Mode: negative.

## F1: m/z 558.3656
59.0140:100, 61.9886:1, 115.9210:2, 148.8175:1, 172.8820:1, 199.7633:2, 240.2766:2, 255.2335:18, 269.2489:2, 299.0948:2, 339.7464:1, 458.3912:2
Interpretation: Tentative formulas, best first: C29H52NO9- (score 0.29, explains 67%). By mass alone: 59.0140 C2H3O2-. CE 27.5.

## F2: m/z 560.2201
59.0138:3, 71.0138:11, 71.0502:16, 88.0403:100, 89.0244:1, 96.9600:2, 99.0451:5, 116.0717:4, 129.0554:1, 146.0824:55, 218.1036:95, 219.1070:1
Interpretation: Tentative formulas, best first: C21H38NO16- (score 0.83, explains 95%). If C21H38NO16-: fragment formulas: 218.1036 C9H16NO5-, 146.0824 C6H12NO3-, 99.0451 C5H7O2-, 88.0403 C3H6NO2-, 71.0502 C4H7O-, 71.0138 C3H3O2-. CE 27.5.

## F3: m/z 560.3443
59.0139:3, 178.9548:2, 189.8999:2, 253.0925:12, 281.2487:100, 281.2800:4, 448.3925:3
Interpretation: Tentative formulas, best first: C28H50NO10- (score 0.78, explains 70%). If C28H50NO10-: assigned ions: 281.2487 C18H33O2-, 253.0925 C9H17O8-. CE 27.5.

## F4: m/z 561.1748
59.0139:56 [C2H3O2-], 71.0139:35 [C3H3O2-], 89.0245:38 [C3H5O3-], 101.0245:21 [C4H5O3-], 113.0244:13 [C5H5O3-], 119.0349:16 [C4H7O4-], 149.0241:15 [C8H5O3-], 150.0323:30 [C8H6O3-•], 165.0557:30 [C9H9O3-], 179.0567:9 [C6H11O6-], 195.0662:10 [C10H11O4-], 297.1143:12, 477.1763:23 [C24H29O10- (CH5ClO2 lost)], 525.1978:100 [C25H33O12- (HCl lost)]
Interpretation: Tentative composition C25H34ClO12-. (p = 0.81). CE 27.5.

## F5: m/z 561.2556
59.0139:100 [C2H3O2-], 71.0139:53 [C3H3O2-], 73.0295:11 [C3H5O2-], 85.0296:11 [C4H5O2-], 89.0244:70 [C3H5O3-], 99.0087:13 [C4H3O3-], 101.0244:33 [C4H5O3-], 113.0244:15 [C5H5O3-], 119.0349:16 [C4H7O4-], 131.0351:4 [C5H7O4-], 149.0455:12 [C5H9O5-], 179.0558:7 [C6H11O6-], 191.0558:5 [C7H11O6-], 501.2348:79 [C24H37O11- (C2H4O2 lost)]
Interpretation: C26H41O13-; most likely C24H38O11 as [M+CH3COO]-. No structure assigned. (p = 0.78). CE 27.5.

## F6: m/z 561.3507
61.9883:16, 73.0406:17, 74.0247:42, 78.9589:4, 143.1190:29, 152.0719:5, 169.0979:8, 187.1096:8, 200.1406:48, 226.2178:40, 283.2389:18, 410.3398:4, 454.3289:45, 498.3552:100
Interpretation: Tentative formulas, best first: C26H49N4O9- (score 0.21, explains 92%). By mass alone: 169.0979 C8H13N2O2-, 152.0719 C8H10NO2-, 143.1190 C7H15N2O-, 74.0247 C2H4NO2-, 73.0406 C2H5N2O-. CE 27.5.

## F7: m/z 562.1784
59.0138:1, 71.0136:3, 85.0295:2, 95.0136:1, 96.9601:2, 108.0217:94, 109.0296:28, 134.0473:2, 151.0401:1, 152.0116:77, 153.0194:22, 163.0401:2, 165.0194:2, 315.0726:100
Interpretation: Tentative formulas, best first: C23H32NO15- (score 0.75, explains 95%). If C23H32NO15-: fragment formulas: 315.0726 C13H15O9-, 153.0194 C7H5O4-, 109.0296 C6H5O2-. CE 27.5.

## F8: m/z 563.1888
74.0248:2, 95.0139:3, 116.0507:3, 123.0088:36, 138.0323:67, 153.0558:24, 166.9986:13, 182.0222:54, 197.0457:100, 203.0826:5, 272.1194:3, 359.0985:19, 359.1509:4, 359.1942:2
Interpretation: Tentative formulas, best first: C26H31N2O12- (score 0.22, explains 100%). By mass alone: 153.0558 C8H9O3-. CE 27.5.

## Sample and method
Study organism: Manihot esculenta
Acquired on: Q Exactive
Study: Reference metabolome of Manihot esculenta, several tissues, redundant spectra removed
